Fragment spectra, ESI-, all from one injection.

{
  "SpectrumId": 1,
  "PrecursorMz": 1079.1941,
  "msms": [[124.017, 40], [125.024, 208, "C6H5O3-"], [168.006, 39], [169.014, 217, "C7H5O5-"], [190.027, 29], [192.006, 64], [193.014, 102, "C9H5O5-"], [206.022, 30], [207.030, 112, "C10H7O5-"], [211.025, 75, "C9H7O6-"], [234.017, 72], [235.025, 92, "C11H7O6-"], [249.040, 34], [631.094, 1000, "C28H23O17-"]]
}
Best ion formula, uncertain: C49H43O28-. CE 27.5.

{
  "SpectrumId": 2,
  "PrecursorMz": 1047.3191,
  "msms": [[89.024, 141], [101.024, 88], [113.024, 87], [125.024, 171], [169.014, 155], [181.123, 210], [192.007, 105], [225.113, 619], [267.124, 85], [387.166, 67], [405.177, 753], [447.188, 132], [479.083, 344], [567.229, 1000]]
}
Small ions: 125.024 C6H5O3-, 113.024 C5H5O3-, 101.024 C4H5O3-, 89.024 C3H5O3-. CE 27.5.

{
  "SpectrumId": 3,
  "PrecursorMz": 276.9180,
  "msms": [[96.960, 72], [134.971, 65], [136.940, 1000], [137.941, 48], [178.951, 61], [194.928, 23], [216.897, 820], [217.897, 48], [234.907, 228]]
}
Likely inorganic or metal-containing ion. CE 27.5.

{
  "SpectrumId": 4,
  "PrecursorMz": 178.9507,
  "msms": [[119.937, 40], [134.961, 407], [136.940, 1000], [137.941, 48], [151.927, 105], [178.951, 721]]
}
Likely inorganic or metal-containing ion. CE 27.5.

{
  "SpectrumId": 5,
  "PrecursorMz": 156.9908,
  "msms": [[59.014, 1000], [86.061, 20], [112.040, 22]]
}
Losses from the precursor: H3PO4 to 59.014. Small ions: 59.014 C2H3O2-. CE 27.5.

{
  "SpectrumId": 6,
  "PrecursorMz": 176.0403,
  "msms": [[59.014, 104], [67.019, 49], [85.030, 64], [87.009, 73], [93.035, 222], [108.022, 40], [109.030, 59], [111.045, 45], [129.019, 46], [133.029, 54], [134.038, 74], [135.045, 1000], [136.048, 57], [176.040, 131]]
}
Small ions: 87.009 C3H3O3-, 85.030 C4H5O2-, 59.014 C2H3O2-. CE 27.5.

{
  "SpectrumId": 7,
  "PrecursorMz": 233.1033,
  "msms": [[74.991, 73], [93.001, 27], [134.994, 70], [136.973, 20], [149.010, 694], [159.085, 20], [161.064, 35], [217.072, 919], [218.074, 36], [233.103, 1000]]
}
Ranked ion formulas (unconfirmed): C11H21OS2- (score 0.17, explains 69%). CE 27.5.

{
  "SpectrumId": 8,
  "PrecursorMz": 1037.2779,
  "msms": [[123.009, 29], [124.017, 37], [125.024, 162, "C6H5O3-"], [168.006, 37], [169.014, 213, "C7H5O5-"], [192.006, 127], [193.014, 140, "C9H5O5-"], [207.030, 67, "C10H7O5-"], [211.025, 71, "C9H7O6-"], [234.017, 48], [235.025, 61, "C11H7O6-"], [249.040, 24], [479.083, 76, "C21H19O13-"], [631.094, 1000, "C28H23O17-"]]
}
Best ion formula, uncertain: C46H53O27-. CE 27.5.

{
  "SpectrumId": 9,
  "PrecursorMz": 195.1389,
  "msms": [[109.066, 36, "C7H9O- (C5H10O lost)"], [111.082, 36, "C7H11O- (C5H8O lost)"], [122.038, 5], [125.097, 9, "C8H13O- (C4H6O lost)"], [138.069, 30, "C8H10O2-•"], [151.112, 6, "C10H15O- (C2H4O lost)"], [160.842, 76], [167.144, 70, "C11H19O- (CO lost)"], [179.108, 36, "C11H15O2- (CH4 lost)"], [195.139, 1000, "C12H19O2- (precursor)"]]
}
Composition C12H19O2-; not identified further. CE 27.5.

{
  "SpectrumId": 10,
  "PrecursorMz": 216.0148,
  "msms": [[57.034, 73], [59.014, 1000, "C2H3O2- (C5H3NO5 lost)"], [71.014, 387, "C3H3O2- (C4H3NO5 lost)"], [72.993, 272, "C2HO3- (C5H5NO4 lost)"], [83.014, 115, "C4H3O2- (C3H3NO5 lost)"], [85.029, 74, "C4H5O2- (C3HNO5 lost)"], [99.009, 378, "C4H3O3- (C3H3NO4 lost)"], [111.009, 212, "C5H3O3- (C2H3NO4 lost)"], [129.020, 163, "C5H5O4- (C2HNO3 lost)"], [132.982, 59], [173.009, 86, "C6H5O6- (HNCO lost)"], [173.996, 223], [174.992, 245], [216.013, 381, "C7H6NO7- (precursor)"]]
}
Best ion formula, uncertain: C7H6NO7-. CE 27.5.

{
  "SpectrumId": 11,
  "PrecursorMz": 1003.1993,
  "msms": [[71.014, 31], [107.014, 57], [123.009, 68], [124.016, 56], [125.024, 428, "C6H5O3-"], [151.004, 44], [168.006, 32], [169.014, 636, "C7H5O5-"], [193.014, 45, "C9H5O5-"], [211.025, 57, "C9H7O6-"], [295.047, 28], [313.056, 277, "C13H13O9-"], [465.067, 1000, "C20H17O13-"], [635.089, 416, "C27H23O18-"]]
}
C44H43O27-; most likely C44H44O27 as [M-H]-. No structure assigned. Class: Tannins. CE 27.5.

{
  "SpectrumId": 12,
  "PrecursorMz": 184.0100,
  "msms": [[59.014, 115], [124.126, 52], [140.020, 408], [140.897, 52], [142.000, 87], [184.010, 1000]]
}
Losses from the precursor: C2H2O to 142.000, CO2 to 140.020. CE 27.5.

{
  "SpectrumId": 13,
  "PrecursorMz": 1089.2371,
  "msms": [[125.024, 49, "C6H5O3-"], [169.014, 43, "C7H5O5-"], [192.006, 210], [193.014, 272, "C9H5O5-"], [207.030, 52, "C10H7O5-"], [211.024, 41, "C9H7O6-"], [234.017, 33], [243.030, 65, "C13H7O5-"], [255.030, 201], [271.025, 420], [300.027, 907, "C15H8O7-•"], [301.035, 35], [479.083, 484, "C21H19O13-"], [609.146, 1000, "C27H29O16-"]]
}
Best ion formula, uncertain: C48H49O29-. CE 27.5.

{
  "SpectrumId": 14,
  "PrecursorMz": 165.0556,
  "msms": [[79.055, 40, "C6H7- (C3H2O3 lost)"], [93.071, 36], [95.050, 33], [108.022, 40], [119.050, 271, "C8H7O- (CH2O2 lost)"], [121.030, 245, "C7H5O2- (C2H4O lost)"], [121.066, 46, "C8H9O- (CO2 lost)"], [123.045, 131, "C7H7O2- (C2H2O lost)"], [137.061, 228, "C8H9O2- (CO lost)"], [146.037, 46], [147.045, 1000, "C9H7O2- (H2O lost)"], [148.049, 37], [150.032, 32], [165.056, 296, "C9H9O3- (precursor)"]]
}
Best ion formula, uncertain: C9H9O3-. This spectrum alone may not be enough to confirm it. CE 27.5.

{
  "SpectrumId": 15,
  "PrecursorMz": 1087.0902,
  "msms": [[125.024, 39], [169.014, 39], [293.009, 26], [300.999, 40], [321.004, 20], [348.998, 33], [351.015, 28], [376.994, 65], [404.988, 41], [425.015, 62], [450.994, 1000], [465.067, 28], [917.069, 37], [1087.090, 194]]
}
C48H31O30-; most likely C48H32O30 as [M-H]-. No structure assigned. CE 27.5.

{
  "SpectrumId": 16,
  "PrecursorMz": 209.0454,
  "msms": [[120.022, 112, "C7H4O2-•"], [121.030, 1000, "C7H5O2- (C3H4O3 lost)"], [209.045, 146, "C10H9O5- (precursor)"]]
}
[M-H]- of C10H10O5; best candidate, uncertain: 4-[(2-hydroxyethoxy)carbonyl]benzoic acid, O=C(O)c1ccc(C(=O)OCCO)cc1. Class: Benzene and substituted derivatives. CE 27.5.
Structure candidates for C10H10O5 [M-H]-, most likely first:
4-[(2-hydroxyethoxy)carbonyl]benzoic acid, O=C(O)c1ccc(C(=O)OCCO)cc1, p=51%
something else, p=49%

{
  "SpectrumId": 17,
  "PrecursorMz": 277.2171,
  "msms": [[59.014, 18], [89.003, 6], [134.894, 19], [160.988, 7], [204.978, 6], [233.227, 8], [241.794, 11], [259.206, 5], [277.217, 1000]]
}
Composition C18H29O2-; not identified further. CE 27.5.

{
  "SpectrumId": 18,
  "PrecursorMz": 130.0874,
  "msms": [[57.021, 11], [57.034, 15, "C3H5O- (C3H7NO lost)"], [59.977, 9], [73.030, 12, "C3H5O2- (C3H7N lost)"], [76.078, 9], [85.030, 21, "C4H5O2- (C2H7N lost)"], [87.045, 29, "C4H7O2- (C2H5N lost)"], [111.976, 9], [130.087, 1000, "C6H12NO2- (precursor)"]]
}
C6H12NO2-; most likely C6H13NO2 as [M-H]-. No structure assigned. CE 27.5.

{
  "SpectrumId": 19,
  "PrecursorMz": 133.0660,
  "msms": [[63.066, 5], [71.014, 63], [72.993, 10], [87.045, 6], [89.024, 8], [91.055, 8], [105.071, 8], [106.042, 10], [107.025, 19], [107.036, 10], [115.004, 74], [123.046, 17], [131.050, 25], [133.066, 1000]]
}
C9H9O-; most likely C9H10O as [M-H]-. No structure assigned. CE 27.5.

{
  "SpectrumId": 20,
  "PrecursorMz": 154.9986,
  "msms": [[55.019, 1000, "C3H3O- (C3O4 lost)"], [67.019, 27], [69.088, 77], [71.014, 71, "C3H3O2- (C3O3 lost)"], [83.014, 495, "C4H3O2- (C2O3 lost)"], [111.009, 20], [127.004, 99, "C5H3O4- (CO lost)"], [154.999, 667, "C6H3O5- (precursor)"]]
}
Best ion formula, uncertain: C6H3O5-. This spectrum alone may not be enough to confirm it. CE 27.5.

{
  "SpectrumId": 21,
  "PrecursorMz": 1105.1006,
  "msms": [[123.009, 131], [125.025, 175, "C6H5O3-"], [169.014, 212, "C7H5O5-"], [229.014, 119], [231.030, 99, "C12H7O5-"], [273.004, 113], [275.020, 276, "C13H7O7-"], [299.991, 219], [300.999, 1000], [749.063, 132, "C34H21O20-"], [917.070, 271, "C41H25O25- (C7H8O6 lost)"], [936.087, 242, "C41H28O26-•"], [937.095, 532, "C41H29O26- (C7H4O5 lost)"], [1061.111, 315, "C47H33O29- (CO2 lost)"]]
}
[M-H]- of C48H34O31; a weak lead is O=C(OC1OC2COC(=O)c3cc(O)c(O)c(O)c3-c3c(cc(O)c(O)c3O)C(=O)OC2C(OC(=O)c2cc(O)c(O)c(O)c2)C1OC(=O)c1cc(O)c(O)c(O)c1)c1cc(O)c(O)c(Oc2c(C(=O)O)cc(O)c(O)c2O)c1 or something close to it. CE 27.5.
Structure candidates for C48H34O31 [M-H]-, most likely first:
Rugosin A, O=C(OC1OC2COC(=O)c3cc(Oc4c(C(=O)O)cc(O)c(O)c4O)c(O)c(O)c3-c3c(cc(O)c(O)c3O)C(=O)OC2C(OC(=O)c2cc(O)c(O)c(O)c2)C1OC(=O)c1cc(O)c(O)c(O)c1)c1cc(O)c(O)c(O)c1, p=9%
O=C(OC1OC2COC(=O)c3cc(O)c(O)c(O)c3-c3c(cc(O)c(O)c3O)C(=O)OC2C(OC(=O)c2cc(O)c(O)c(O)c2)C1OC(=O)c1cc(O)c(O)c(O)c1)c1cc(O)c(O)c(Oc2c(C(=O)O)cc(O)c(O)c2O)c1, p=3%
something else, p=88%

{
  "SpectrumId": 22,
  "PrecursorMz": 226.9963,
  "msms": [[57.034, 121, "C3H5O- (C3H3ClO6 lost)"], [59.014, 78, "C2H3O2- (C4H5ClO5 lost)"], [71.014, 295, "C3H3O2- (C3H5ClO5 lost)"], [83.014, 128, "C4H3O2- (C2H5ClO5 lost)"], [85.030, 146, "C4H5O2- (C2H3ClO5 lost)"], [87.009, 62, "C3H3O3- (C3H5ClO4 lost)"], [99.009, 936, "C4H3O3- (C2H5ClO4 lost)"], [111.009, 376, "C5H3O3- (CH5ClO4 lost)"], [112.988, 1000, "C4HO4- (C2H7ClO3 lost)"], [129.019, 227, "C5H5O4- (CH3ClO3 lost)"], [142.999, 123, "C5H3O5- (CH5ClO2 lost)"], [173.009, 347, "C6H5O6- (H3ClO lost)"], [191.019, 63, "C6H7O7- (HCl lost)"], [226.997, 119, "C6H8ClO7- (precursor)"]]
}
C6H8ClO7-; most likely C6H9ClO7 as [M-H]-. No structure assigned. CE 27.5.
Structure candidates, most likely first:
O=C1OC(C(O)CO)C2(O)OC12O as [M+Cl]-, p=8%
5-[(1S)-1,2-dihydroxyethyl]-4-hydroperoxyoxolane-2,3-dione, O=C1OC(C(O)CO)C(OO)C1=O as [M+Cl]-, p=7%
5-[(1S)-1,2-dihydroxyethyl]-3,3-dihydroxyoxolane-2,4-dione, O=C1OC(C(O)CO)C(=O)C1(O)O as [M+Cl]-, p=6%
O=C(O)C(O)C(O)C(Cl)C(O)C(=O)O as [M-H]- (in silico), p=4%
something else, p=75%

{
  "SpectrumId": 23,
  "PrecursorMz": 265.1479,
  "msms": [[79.957, 24], [96.960, 1000, "HO4S- (C12H24 lost)"], [265.148, 808, "C12H25O4S- (precursor)"]]
}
Likely Dodecyl sulfate, CCCCCCCCCCCCOS(=O)(=O)O or a close isomer (C12H26O4S, [M-H]-). CE 27.5.
Structure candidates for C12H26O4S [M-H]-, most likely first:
Dodecyl sulfate, CCCCCCCCCCCCOS(=O)(=O)O, p=71%
something else, p=29%

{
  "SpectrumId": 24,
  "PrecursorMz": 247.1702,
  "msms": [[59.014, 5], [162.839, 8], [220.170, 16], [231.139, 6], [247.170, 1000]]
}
Best ion formula, uncertain: C16H23O2-. CE 27.5.

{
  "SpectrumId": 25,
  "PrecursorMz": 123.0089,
  "msms": [[68.998, 40, "C3HO2- (C3H2O lost)"], [94.030, 45], [95.014, 1000, "C5H3O2- (CO lost)"], [96.017, 48], [123.009, 714, "C6H3O3- (precursor)"]]
}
C6H3O3-; most likely C6H4O3 as [M-H]-. No structure assigned. CE 27.5.
Structure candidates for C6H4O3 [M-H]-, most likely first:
O=C1C=CC(O)=CC1=O (in silico), p=13%
3-Hydroxy-o-benzochinon, O=C1C=CC=C(O)C1=O, p=3%
something else, p=84%

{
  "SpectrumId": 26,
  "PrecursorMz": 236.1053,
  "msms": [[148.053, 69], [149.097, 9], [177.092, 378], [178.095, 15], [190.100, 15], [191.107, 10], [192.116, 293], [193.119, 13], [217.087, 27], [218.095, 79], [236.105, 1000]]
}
Losses from the precursor: H2O to 218.095, CO2 to 192.116. Ranked ion formulas (unconfirmed): C9H19NO4P- (score 0.11, explains 87%). CE 27.5.

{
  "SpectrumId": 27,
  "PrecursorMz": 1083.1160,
  "msms": [[203.035, 314, "C11H7O4-"], [231.029, 322, "C12H7O5-"], [248.032, 435, "C12H8O6-•"], [249.040, 595, "C12H9O6-"], [273.004, 394], [274.012, 610], [275.020, 1000, "C13H7O7-"], [288.028, 301, "C14H8O7-•"], [299.020, 354], [300.999, 438], [314.007, 693], [327.015, 808], [857.085, 485, "C40H25O22-"], [995.137, 651, "C44H35O27- (C2O4 lost)"]]
}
C46H35O31-; most likely C46H36O31 as [M-H]-. No structure assigned. CE 27.5.
Structure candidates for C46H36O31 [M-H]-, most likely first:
O=C(OC1OC2COC(=O)c3cc(O)c(O)c(O)c3-c3c(cc(O)c(O)c3O)C(=O)OC3C2OC(=O)C24CC5(O)OC6(OCC(O)C6O)C2OC2(O)C4c4c(cc(O)c(O)c4OC52O)C(=O)OC13)c1cc(O)c(O)c(O)c1, p=38%
excoecariphenol D, O=C(OC1OC2COC(=O)c3cc(O)c(O)c4oc5c(O)c(O)cc(c5c34)C(=O)OC3C2OC(=O)C24CC5(O)OCC(O)C5OC2C(O)(O)C(O)(O)C2(O)Oc5c(O)c(O)cc(c5C42)C(=O)OC13)c1cc(O)c(O)c(O)c1, p=16%
O=C(OC1OC2COC(=O)c3cc(O)c(O)c(O)c3-c3c(cc(O)c(O)c3O)C(=O)OC3C2OC(=O)C24CC5(O)OC6(OCC(O)C6O)C2OC5(O)C2(O)Oc5c(O)c(O)cc(c5C42)C(=O)OC13)c1cc(O)c(O)c(O)c1, p=8%
O=C(OC1OC2COC(=O)c3cc(c(O)c(O)c3O)-c3c(cc(O)c(O)c3O)C(=O)OC3C2OC(=O)C24CC5(O)OC6(OCC(O)C6O)C2OC2(O)C4c4c(cc(O)c(O)c4OC52O)C(=O)OC13)c1cc(O)c(O)c(O)c1, p=4%
O=C(OC1OC2COC(=O)c3cc(O)c(O)c(O)c3-c3cc(c(O)c(O)c3O)C(=O)OC3C2OC(=O)C24CC5(O)OC6(OCC(O)C6O)C2OC5(O)C2(O)Oc5c(O)c(O)cc(c5C42)C(=O)OC13)c1cc(O)c(O)c(O)c1, p=4%
something else, p=30%

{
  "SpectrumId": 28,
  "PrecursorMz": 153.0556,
  "msms": [[109.030, 130, "C6H5O2- (C2H4O lost)"], [123.045, 1000, "C7H7O2- (CH2O lost)"], [124.017, 23], [124.049, 38], [153.056, 215, "C8H9O3- (precursor)"]]
}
[M-H]- of C8H10O3; best candidate, uncertain: Hydroxytyrosol, OCCc1ccc(O)c(O)c1. CE 27.5.
Structure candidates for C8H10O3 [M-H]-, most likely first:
Hydroxytyrosol, OCCc1ccc(O)c(O)c1, p=68%
5-hydroxy-2-oxabicyclo[3.3.1]non-7-en-6-one, O=C1C=CC2CC1(O)CCO2, p=6%
4-hydroxy-4-(2-hydroxyethyl)cyclohexa-2,5-dien-1-one, O=C1C=CC(O)(CCO)C=C1, p=4%
something else, p=22%

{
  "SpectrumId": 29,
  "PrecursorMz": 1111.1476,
  "msms": [[185.024, 40], [201.019, 49], [203.035, 58, "C11H7O4-"], [229.014, 120], [231.029, 45, "C12H7O5-"], [245.009, 26], [249.040, 59, "C12H9O6-"], [257.009, 96], [258.017, 33], [275.020, 362, "C13H7O7-"], [299.991, 32], [300.999, 841], [481.062, 33], [783.068, 1000, "C34H23O22-"]]
}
Best ion formula, uncertain: C48H39O31-. CE 27.5.
Structure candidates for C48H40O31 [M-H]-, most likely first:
COc1c(O)cc2c(c1O)C1OC(COC(=O)c3cc(O)c(O)c(O)c3Oc3cc4c(c(O)c3O)-c3c(cc(O)c(O)c3O)C(=O)OCC3OC(OC(=O)c5cc(O)c(O)c(O)c5)C(O)C(OC4=O)C3O)C(O)C(O)C1OC2=O, p=7%
COc1c(O)cc2c(c1O)C1OC(COC(=O)c3cc(Oc4cc5c(c(O)c4O)-c4c(cc(O)c(O)c4O)C(=O)OCC4OC(OC(=O)c6cc(O)c(O)c(O)c6)C(O)C(OC5=O)C4O)c(O)c(O)c3O)C(O)C(O)C1OC2=O, p=4%
something else, p=89%

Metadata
Source given for the study: Bergenia purpurascens
Mass spectrometer: Q Exactive
Data set: Reference metabolome of Bergenia purpurascens, several tissues, redundant spectra removed
